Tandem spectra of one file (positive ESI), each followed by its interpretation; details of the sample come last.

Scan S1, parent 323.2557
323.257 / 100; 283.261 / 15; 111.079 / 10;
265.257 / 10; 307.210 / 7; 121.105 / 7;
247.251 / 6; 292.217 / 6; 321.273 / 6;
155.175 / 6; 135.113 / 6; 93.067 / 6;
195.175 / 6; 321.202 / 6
Ion formula probably C18H36NaO3+. Another ion of the same compound would help confirm this. Retention time: 6.6 min.

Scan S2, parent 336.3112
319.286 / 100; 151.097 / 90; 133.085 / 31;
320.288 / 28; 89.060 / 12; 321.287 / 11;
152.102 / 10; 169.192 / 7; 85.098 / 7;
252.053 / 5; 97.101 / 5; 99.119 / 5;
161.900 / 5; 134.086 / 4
Tentatively Triethylene Glycol Monododecyl Ether, CCCCCCCCCCCCOCCOCCOCCO or a related isomer (C18H38O4, [M+NH4]+). A better scan would help confirm this. Retention time: 6.9 min.
Peaks:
- 97.101 = C7H13+
- 151.097 = C6H15O4+
- 319.286 = C18H39O4+ (NH3 lost)
Possible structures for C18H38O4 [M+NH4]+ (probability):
- Triethylene Glycol Monododecyl Ether, CCCCCCCCCCCCOCCOCCOCCO (56%)
- something else (44%)

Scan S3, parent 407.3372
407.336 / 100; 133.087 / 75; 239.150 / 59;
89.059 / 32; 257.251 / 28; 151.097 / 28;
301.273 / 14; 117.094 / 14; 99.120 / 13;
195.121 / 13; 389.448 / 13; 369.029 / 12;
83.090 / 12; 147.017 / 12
Tentatively Laureth-5, CCCCCCCCCCCCOCCOCCOCCOCCOCCO or a related isomer (C22H46O6, [M+H]+). Retention time: 6.9 min.

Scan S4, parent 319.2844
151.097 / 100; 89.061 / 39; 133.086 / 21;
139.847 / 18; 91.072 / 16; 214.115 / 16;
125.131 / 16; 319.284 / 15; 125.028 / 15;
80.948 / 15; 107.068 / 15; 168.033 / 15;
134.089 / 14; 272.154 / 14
C18H39O4+; most likely C18H38O4 as [M+H]+. No structure assigned. Much of the strong signal is not assigned to this ion. Retention time: 6.9 min.

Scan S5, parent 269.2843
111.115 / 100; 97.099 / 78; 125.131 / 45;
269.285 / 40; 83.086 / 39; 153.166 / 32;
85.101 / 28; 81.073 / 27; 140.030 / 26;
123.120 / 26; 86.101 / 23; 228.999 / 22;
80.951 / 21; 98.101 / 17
C18H37O+; most likely C18H36O as [M+H]+. No structure assigned. Much of the strong signal is not assigned to this ion. Retention time: 6.9 min.

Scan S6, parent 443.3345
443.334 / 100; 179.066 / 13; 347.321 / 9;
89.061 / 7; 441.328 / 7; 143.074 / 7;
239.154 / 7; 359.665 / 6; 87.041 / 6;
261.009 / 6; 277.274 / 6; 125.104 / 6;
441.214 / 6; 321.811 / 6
The ion is C23H48NaO6+. Another ion of the same compound would help confirm this. Retention time: 6.9 min.

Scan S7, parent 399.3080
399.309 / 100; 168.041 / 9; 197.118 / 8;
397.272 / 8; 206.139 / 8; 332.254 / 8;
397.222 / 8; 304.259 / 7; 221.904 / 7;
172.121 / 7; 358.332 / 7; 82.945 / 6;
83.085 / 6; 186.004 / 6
The ion is C21H44NaO5+. Another ion of the same compound would help confirm this. Retention time: 6.9 min.

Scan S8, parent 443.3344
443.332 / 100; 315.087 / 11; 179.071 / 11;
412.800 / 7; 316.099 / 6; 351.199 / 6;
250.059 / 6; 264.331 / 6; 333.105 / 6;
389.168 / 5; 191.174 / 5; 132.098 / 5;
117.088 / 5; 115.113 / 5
The ion is C23H48NaO6+. Another ion of the same compound would help confirm this. Retention time: 7.0 min.

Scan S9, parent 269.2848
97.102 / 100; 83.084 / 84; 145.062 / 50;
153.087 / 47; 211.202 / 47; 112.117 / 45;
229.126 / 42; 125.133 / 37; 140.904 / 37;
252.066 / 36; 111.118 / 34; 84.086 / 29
A weak lead: FOH 18:1, C18H36O, [M+H]+. Retention time: 7.0 min.

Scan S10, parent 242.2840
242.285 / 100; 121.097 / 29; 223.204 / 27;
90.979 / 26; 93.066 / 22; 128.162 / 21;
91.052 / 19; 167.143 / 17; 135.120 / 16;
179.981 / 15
Ion formula probably C16H36N+. Much of the strong signal is not assigned to this ion. Retention time: 7.1 min.

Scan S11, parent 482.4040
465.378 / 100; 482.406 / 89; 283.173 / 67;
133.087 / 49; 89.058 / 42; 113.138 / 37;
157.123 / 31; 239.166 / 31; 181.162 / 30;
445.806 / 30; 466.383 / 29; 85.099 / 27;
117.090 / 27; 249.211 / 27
Ion formula probably C25H56NO7+. A better scan would help confirm this. Retention time: 7.1 min.

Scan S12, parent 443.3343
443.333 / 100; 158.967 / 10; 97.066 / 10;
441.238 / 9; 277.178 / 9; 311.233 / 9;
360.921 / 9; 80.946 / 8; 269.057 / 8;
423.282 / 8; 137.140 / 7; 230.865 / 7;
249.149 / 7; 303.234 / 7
The ion is C23H48NaO6+. Another ion of the same compound would help confirm this. Retention time: 7.1 min.

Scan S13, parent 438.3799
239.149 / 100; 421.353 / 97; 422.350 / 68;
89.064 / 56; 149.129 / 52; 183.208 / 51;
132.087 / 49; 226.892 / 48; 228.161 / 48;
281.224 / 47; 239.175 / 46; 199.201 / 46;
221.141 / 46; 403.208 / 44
The ion is C23H52NO6+. A better scan would help confirm this. Much of the strong signal is not assigned to this ion. Retention time: 7.1 min.

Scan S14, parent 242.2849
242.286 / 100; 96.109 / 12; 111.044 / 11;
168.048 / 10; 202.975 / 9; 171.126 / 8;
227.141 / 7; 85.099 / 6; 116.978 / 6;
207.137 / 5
Ion formula probably C16H36N+. Retention time: 7.1 min.

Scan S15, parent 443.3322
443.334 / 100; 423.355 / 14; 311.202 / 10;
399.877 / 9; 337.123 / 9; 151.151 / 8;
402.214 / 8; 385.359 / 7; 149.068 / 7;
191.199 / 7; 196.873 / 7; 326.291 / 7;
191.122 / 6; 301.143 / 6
Ion formula probably C23H48NaO6+. Another ion of the same compound would help confirm this. Retention time: 7.1 min.

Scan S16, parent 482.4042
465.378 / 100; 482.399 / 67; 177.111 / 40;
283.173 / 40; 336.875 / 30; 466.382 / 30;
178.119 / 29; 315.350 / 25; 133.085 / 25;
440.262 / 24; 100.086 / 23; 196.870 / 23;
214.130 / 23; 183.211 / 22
Mass differences fit NH3 to 465.378. Small ions: 100.086 C4H10N3+. Retention time: 7.2 min.

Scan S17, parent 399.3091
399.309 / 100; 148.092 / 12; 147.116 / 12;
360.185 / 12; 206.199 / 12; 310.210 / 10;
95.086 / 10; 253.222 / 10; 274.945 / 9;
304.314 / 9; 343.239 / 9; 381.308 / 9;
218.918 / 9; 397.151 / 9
The ion is C21H44NaO5+. Another ion of the same compound would help confirm this. Retention time: 7.2 min.

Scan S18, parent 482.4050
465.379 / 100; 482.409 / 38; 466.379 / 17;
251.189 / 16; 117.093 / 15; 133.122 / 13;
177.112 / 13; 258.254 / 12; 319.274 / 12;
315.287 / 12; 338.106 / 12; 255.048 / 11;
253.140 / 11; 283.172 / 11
C25H56NO7+; most likely C25H52O7 as [M+NH4]+. No structure assigned. A better scan would help confirm this. Retention time: 7.2 min.
Peaks:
- 133.122 = C7H17O2+
- 465.379 = C25H53O7+ (NH3 lost)
- 482.409 = C25H56NO7+ precursor
Possible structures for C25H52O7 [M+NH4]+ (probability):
- CCCCCCCCCCCCCOCCOCCOCCOCCOCCOCCO (27%)
- CC(C)CCCCCCCCCCOCCOCCOCCOCCOCCOCCO (12%)
- something else (61%)

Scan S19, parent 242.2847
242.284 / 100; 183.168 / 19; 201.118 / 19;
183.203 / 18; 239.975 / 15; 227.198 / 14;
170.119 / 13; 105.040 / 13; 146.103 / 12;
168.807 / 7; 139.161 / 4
Ion formula probably C16H36N+. Retention time: 7.2 min.

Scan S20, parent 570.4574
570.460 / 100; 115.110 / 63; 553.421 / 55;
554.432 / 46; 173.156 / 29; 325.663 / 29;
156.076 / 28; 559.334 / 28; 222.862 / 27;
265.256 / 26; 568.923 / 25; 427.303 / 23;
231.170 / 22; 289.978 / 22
The ion is C29H64NO9+. A better scan would help confirm this. Much of the strong signal is not assigned to this ion. Retention time: 7.2 min.

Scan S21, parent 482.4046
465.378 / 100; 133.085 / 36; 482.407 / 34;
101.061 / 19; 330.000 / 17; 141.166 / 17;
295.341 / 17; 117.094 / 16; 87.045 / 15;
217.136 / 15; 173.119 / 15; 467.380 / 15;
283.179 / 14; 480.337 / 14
The ion is C25H56NO7+. A better scan would help confirm this. Much of the strong signal is not assigned to this ion. Retention time: 7.2 min.

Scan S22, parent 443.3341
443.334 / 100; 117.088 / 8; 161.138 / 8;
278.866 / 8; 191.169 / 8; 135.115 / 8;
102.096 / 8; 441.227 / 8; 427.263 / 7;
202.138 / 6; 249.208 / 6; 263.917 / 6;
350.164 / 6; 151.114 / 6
Ion formula probably C23H48NaO6+. Another ion of the same compound would help confirm this. Retention time: 7.2 min.

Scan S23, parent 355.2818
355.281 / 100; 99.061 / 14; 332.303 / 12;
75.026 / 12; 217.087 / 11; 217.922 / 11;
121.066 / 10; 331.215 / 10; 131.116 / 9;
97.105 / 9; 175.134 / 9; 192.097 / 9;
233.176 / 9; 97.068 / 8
Ion formula probably C21H39O4+. A better scan would help confirm this. Retention time: 7.2 min.

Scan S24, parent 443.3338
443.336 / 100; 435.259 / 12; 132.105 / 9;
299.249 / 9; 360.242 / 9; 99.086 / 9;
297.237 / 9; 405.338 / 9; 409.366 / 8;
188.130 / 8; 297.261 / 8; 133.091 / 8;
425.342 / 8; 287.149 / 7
The ion is C23H48NaO6+. Another ion of the same compound would help confirm this. Retention time: 7.3 min.

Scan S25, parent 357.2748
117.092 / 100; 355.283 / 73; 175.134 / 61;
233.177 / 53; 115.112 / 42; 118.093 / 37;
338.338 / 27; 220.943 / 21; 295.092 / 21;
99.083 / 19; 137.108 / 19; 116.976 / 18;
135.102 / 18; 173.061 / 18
Small ions: 137.108 C8H13N2+, 135.102 C6H15O3+, 117.092 C6H13O2+. Retention time: 7.3 min.

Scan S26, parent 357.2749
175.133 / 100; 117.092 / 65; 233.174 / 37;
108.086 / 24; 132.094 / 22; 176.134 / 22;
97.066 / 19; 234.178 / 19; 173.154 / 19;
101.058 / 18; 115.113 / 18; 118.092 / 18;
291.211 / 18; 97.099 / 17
Ranked ion formulas (unconfirmed): C19H37N2O4+ 0.27. Small ions: 117.092 C6H13O2+, 115.113 C7H15O+, 97.066 C6H9O+. Retention time: 7.3 min.

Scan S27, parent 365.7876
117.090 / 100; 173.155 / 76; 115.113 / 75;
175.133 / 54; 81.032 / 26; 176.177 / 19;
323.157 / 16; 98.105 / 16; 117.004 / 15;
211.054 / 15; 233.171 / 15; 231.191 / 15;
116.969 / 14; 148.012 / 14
Small ions: 115.113 C7H15O+. Retention time: 7.3 min.

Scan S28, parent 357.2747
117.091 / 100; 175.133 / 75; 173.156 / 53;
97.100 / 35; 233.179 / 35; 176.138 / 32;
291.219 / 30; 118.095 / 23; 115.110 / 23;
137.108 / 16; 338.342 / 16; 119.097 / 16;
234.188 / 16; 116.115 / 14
Small ions: 137.108 C8H13N2+, 97.100 C7H13+. Retention time: 7.4 min.

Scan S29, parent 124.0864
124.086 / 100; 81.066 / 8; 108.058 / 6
Ion formula probably C6H10N3+. A better scan would help confirm this. Retention time: 7.4 min.

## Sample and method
Organism: Homo sapiens
Instrument: maXis
This injection: treatment: common beauty products applied; time: week 5; clinical group: healthy; material: skin swab, Armpit; method: C18 positive ESI, maXis Q-TOF
Data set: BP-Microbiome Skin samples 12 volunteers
